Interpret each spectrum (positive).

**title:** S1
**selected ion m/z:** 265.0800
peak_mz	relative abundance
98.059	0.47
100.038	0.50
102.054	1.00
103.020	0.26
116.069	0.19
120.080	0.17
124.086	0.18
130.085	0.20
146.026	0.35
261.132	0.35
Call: Formula candidates: C10H12F3N2O3+, score 0.19. Low-mass fragments fit 116.069 C5H10NO2+, 102.054 C4H8NO2+. RT 1.8 min.

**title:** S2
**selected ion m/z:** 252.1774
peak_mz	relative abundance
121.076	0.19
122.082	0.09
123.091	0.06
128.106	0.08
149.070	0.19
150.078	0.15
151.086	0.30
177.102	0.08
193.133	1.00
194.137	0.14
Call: Not annotated. RT 3.8 min.

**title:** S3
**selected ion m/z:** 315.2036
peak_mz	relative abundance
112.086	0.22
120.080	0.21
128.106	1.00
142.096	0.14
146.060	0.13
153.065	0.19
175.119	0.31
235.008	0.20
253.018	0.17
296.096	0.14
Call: Not annotated. RT 4.3 min.

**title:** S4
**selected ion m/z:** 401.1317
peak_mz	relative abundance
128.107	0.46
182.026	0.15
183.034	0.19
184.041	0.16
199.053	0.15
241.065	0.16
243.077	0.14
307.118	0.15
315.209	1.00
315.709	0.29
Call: No annotation. RT 4.0 min.

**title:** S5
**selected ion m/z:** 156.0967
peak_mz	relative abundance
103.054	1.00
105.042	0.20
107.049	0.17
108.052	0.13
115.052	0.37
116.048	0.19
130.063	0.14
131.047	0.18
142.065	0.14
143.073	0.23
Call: Not annotated. RT 3.9 min.

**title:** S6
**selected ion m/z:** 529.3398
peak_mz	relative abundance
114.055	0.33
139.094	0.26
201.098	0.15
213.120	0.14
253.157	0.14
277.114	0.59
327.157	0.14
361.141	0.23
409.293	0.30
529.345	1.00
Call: Low-mass fragments fit 114.055 C5H8NO2+. RT 4.3 min.

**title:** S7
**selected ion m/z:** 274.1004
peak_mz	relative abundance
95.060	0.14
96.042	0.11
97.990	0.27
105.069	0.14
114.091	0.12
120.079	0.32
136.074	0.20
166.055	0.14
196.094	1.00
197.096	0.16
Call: Unassigned. RT 4.2 min.

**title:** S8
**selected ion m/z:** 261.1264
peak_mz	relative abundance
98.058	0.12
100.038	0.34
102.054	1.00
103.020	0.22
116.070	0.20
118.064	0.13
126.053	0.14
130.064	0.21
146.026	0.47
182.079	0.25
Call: Formula candidates: C11H21N2O3S+, score 0.28. Low-mass fragments fit 116.070 C5H10NO2+, 102.054 C4H8NO2+. RT 1.8 min.

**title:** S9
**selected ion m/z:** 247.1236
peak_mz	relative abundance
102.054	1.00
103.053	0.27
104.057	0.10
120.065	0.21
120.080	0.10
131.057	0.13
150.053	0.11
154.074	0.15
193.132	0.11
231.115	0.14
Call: Low-mass fragments fit 102.054 C4H8NO2+. RT 3.6 min.

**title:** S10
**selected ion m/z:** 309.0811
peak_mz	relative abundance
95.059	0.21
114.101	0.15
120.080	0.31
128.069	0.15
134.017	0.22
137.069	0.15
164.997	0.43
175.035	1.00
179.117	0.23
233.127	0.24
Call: Formula candidates: C13H17N4OS2+, score 0.17. RT 1.7 min.

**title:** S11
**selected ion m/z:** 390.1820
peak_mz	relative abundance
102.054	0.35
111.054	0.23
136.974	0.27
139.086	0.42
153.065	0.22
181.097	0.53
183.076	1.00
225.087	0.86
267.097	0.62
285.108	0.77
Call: Formula candidates: C20H28N3O3S+, score 0.22. Low-mass fragments fit 102.054 C4H8NO2+. RT 3.8 min.

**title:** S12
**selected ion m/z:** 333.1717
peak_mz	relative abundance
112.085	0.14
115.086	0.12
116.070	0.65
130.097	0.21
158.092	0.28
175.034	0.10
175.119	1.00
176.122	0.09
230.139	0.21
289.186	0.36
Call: Low-mass fragments fit 116.070 C5H10NO2+, 115.086 C5H11N2O+. RT 1.7 min.

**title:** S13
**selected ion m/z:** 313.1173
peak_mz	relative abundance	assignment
103.020	0.37	C4H7OS+
103.053	0.10	C8H7+
120.080	1.00	C8H10N+
121.083	0.11
128.049	0.18	C9H6N+
132.080	0.13	C9H10N+
146.059	0.51	C9H8NO+
164.070	0.10	C9H10NO2+
174.091	0.20	C11H12NO+
178.086	0.24	C10H12NO2+
Call: Likely formula C14H20N2O4S ([M+H]+, ion C14H21N2O4S+). Estimated probability 0.78. RT 4.2 min.
Candidates for C14H20N2O4S [M+H]+, with the chance of each: CSCC(N)C(O)C(=O)NC(Cc1ccccc1)C(=O)O (in silico) 10% | other 90%

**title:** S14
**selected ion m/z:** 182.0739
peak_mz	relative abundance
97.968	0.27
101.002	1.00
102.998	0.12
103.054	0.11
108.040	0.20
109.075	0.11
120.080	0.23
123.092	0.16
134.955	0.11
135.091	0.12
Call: Formula candidates: C8H12N3S+, score 0.12. Low-mass fragments fit 123.092 C7H11N2+. RT 1.7 min.

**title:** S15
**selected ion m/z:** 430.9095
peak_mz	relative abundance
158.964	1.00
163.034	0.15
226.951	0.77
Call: Likely salt cluster ion: C6O6F9Na4+. Estimated probability 0.95. RT 1.5 min.

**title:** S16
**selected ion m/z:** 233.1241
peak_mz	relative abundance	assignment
96.043	0.12	C5H6NO+
100.111	0.26
106.063	0.08	C7H8N+
120.080	0.25	C8H10N+
128.107	0.07	C7H14NO+
129.070	0.17	C10H9+
157.066	0.06
174.091	1.00	C11H12NO+ (loss of C2H5NO)
175.095	0.18
233.127	0.06	C13H17N2O2+ precursor
Call: Best ion formula, uncertain: C13H17N2O2+. A better scan would help confirm this. Estimated probability 0.75. RT 4.2 min.

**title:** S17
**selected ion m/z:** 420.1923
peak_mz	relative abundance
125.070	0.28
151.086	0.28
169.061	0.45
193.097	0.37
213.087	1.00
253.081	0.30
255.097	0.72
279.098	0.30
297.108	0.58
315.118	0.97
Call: Likely calcium adduct ion: CaC17H36N2O5S+. Estimated probability 0.70. RT 3.5 min.

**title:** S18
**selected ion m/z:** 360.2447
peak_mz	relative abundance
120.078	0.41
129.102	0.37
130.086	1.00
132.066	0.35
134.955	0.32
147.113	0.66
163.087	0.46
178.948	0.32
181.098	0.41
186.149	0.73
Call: Not annotated. RT 4.2 min.

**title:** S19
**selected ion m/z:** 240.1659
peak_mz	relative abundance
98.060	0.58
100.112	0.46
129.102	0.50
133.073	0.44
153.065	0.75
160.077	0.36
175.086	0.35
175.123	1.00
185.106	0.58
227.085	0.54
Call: Low-mass fragments fit 100.112 C6H14N+. RT 4.0 min.

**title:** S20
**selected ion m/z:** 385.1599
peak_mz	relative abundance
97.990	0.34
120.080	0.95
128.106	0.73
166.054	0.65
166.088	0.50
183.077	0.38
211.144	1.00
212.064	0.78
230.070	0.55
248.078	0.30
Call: No annotation. RT 4.0 min.

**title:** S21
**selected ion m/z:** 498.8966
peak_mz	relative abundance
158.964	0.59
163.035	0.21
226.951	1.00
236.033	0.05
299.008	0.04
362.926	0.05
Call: Reads as inorganic or metal-containing ion. Estimated probability 0.80. RT 1.6 min.

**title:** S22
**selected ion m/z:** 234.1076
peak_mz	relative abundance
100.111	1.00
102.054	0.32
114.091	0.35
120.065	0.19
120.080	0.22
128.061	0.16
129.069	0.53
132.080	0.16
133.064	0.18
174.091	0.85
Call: Low-mass fragments fit 102.054 C4H8NO2+, 100.111 C6H14N+. RT 4.1 min.

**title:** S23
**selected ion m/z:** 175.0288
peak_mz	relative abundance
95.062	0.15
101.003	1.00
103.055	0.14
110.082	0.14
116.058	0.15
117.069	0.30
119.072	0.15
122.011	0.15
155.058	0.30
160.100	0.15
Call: Losses from the precursor: HPO3 to 95.062. Low-mass fragments fit 95.062 C5H7N2+. RT 1.6 min.

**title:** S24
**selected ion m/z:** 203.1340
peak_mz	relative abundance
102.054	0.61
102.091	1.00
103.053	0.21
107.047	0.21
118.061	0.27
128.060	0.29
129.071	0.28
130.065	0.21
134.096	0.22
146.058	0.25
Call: No annotation. RT 4.4 min.

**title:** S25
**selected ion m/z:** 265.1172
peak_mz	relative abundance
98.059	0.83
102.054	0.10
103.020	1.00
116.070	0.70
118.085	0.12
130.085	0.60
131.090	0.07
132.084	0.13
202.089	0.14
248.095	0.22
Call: Formula candidates: C10H21N2O4S+, score 0.25. Low-mass fragments fit 118.085 C5H12NO2+, 116.070 C5H10NO2+, 102.054 C4H8NO2+. RT 1.6 min.

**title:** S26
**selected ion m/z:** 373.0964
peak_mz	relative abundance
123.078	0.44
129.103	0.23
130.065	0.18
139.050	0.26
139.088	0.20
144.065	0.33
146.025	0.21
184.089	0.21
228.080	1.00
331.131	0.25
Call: Low-mass fragments fit 139.088 C7H11N2O+. RT 4.3 min.

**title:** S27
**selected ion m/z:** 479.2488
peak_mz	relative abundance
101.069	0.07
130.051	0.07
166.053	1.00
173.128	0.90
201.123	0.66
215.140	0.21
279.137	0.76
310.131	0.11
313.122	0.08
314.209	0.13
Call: Low-mass fragments fit 101.069 C4H9N2O+. RT 4.0 min.

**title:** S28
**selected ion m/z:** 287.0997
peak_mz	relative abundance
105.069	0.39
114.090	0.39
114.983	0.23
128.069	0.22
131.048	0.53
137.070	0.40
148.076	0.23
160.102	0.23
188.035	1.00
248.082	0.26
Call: Not annotated. RT 1.6 min.

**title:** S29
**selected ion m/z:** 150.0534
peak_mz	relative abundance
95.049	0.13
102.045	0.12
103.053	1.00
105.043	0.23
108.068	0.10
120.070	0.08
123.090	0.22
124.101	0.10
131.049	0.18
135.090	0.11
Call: Best ion formula, uncertain: C8H8NO2+. RT 1.9 min.

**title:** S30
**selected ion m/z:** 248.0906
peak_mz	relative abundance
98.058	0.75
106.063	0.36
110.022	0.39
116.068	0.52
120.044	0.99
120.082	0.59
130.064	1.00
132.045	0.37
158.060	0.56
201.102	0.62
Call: Low-mass fragments fit 116.068 C5H10NO2+. RT 1.6 min.

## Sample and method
Sample origin: Photorhabdus or Xenorhabdus
MS platform: impact
Preparation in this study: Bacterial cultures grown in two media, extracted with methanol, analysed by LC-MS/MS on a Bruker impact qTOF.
Material: bacterial culture extract
Extract: methanol
Method: Bruker impact qTOF LC-MS/MS
Study: PhotoXeno Thai screen
Tags: Thailand, Bacteria, Xenorhabdus, Photorhabdus
MassIVE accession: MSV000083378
